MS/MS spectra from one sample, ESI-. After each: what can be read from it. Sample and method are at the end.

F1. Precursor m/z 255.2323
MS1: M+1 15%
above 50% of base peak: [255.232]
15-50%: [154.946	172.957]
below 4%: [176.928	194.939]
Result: Tentative composition C16H31O2-. It comes off at 684 s. Energy setting: 30.

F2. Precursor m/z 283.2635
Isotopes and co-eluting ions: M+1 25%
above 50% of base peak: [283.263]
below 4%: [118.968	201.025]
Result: Tentative composition C18H35O2-. It comes off at 684 s. Energy setting: 30.

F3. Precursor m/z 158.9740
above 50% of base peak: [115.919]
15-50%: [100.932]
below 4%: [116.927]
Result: Reads as inorganic or metal-containing ion. Estimated probability 0.80. It comes off at 702 s. Energy setting: 30.

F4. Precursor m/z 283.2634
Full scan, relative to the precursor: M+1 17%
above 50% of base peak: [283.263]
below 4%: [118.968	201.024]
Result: Tentative composition C18H35O2-. It comes off at 675 s. Energy setting: 30.

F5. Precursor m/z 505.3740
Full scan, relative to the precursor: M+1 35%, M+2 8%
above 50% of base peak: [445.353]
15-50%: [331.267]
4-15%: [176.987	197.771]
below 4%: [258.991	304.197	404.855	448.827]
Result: Tentative composition C27H53O8-. This scan alone may not settle the call. It comes off at 685 s. Energy setting: 30.

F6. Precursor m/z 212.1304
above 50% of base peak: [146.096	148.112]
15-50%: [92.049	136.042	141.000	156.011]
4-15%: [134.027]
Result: No formula scored well. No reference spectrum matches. The spectrum may be mixed. It comes off at 706 s. Energy setting: 30.

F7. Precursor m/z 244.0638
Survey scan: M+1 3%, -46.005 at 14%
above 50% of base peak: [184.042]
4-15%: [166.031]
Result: Tentative composition C10H14NO4S-. This scan alone may not settle the call. Estimated probability 0.89. It comes off at 706 s. Energy setting: 30.
Fragment ions: 184.042 C8H10NO2S- (loss of C2H4O2)

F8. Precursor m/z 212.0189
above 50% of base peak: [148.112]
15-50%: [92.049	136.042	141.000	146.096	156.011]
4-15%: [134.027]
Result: No formula scored well. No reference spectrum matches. The spectrum may be mixed. It comes off at 665 s. Energy setting: 30.

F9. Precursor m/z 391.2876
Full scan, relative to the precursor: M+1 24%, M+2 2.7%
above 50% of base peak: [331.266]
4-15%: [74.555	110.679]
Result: Tentative composition C21H43O4S-. This scan alone may not settle the call. Estimated probability 0.77. It comes off at 681 s. Energy setting: 30.
Fragment ions: 331.266 C19H39O2S- (loss of C2H4O2)

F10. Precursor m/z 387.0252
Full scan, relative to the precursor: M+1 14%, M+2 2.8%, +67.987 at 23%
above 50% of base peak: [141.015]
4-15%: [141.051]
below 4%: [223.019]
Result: Reads as salt cluster ion (C10H15O10Na4-). Estimated probability 0.79. It comes off at 702 s. Energy setting: 30.

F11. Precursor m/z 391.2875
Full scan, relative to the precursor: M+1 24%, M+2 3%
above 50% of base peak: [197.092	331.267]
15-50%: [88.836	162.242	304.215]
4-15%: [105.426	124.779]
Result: Tentative composition C21H43O4S-. This scan alone may not settle the call. Much of the strong signal is not assigned to this ion. It comes off at 707 s. Energy setting: 30.

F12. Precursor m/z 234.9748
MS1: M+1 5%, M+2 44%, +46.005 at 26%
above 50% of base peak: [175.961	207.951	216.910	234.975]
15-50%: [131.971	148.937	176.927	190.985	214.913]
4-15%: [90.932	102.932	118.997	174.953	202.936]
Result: Reads as inorganic or metal-containing ion. Estimated probability 0.80. It comes off at 693 s. Energy setting: 30.

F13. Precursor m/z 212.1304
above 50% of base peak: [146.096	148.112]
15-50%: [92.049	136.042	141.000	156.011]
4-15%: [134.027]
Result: No formula scored well. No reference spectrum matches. The spectrum may be mixed. It comes off at 669 s. Energy setting: 30.

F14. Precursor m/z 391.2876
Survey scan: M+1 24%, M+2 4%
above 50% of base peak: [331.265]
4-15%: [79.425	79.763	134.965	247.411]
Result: Tentative composition C21H43O4S-. This scan alone may not settle the call. Estimated probability 0.77. It comes off at 686 s. Energy setting: 30.
Fragment ions: 331.265 C19H39O2S- (loss of C2H4O2)

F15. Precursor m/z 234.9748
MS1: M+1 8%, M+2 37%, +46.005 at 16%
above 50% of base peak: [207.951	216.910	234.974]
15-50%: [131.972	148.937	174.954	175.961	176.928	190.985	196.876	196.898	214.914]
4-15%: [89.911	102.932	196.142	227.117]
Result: Reads as inorganic or metal-containing ion. Estimated probability 0.80. It comes off at 671 s. Energy setting: 30.

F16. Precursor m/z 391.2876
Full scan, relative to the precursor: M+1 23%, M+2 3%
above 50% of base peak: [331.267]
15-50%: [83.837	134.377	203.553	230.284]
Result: Tentative composition C21H43O4S-. This scan alone may not settle the call. Estimated probability 0.74. It comes off at 665 s. Energy setting: 30.
Candidates for C21H44O4S [M-H]-, with the chance of each: 3-octadecylsulfonylpropane-1,2-diol, CCCCCCCCCCCCCCCCCCS(=O)(=O)CC(O)CO 0.15 | something else 0.85
Fragment ions: 331.267 C19H39O2S- (loss of C2H4O2)

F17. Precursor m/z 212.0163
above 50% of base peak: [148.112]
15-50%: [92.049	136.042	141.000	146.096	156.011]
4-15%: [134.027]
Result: No formula scored well. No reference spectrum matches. The spectrum may be mixed. It comes off at 705 s. Energy setting: 30.

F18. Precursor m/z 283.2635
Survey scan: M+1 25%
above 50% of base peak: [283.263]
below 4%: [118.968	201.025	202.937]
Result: Ion formula C18H35O2-; adduct and structure open. It comes off at 678 s. Energy setting: 30.

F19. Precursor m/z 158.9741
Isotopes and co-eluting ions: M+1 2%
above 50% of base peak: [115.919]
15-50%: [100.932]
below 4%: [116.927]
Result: Reads as inorganic or metal-containing ion. Estimated probability 0.80. It comes off at 665 s. Energy setting: 30.

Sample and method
Acquired on: Thermo Q Exactive Plus Orbitrap
Run type: pooled QC
Method: CSH, negative mode
This injection: material: Jejunum
Data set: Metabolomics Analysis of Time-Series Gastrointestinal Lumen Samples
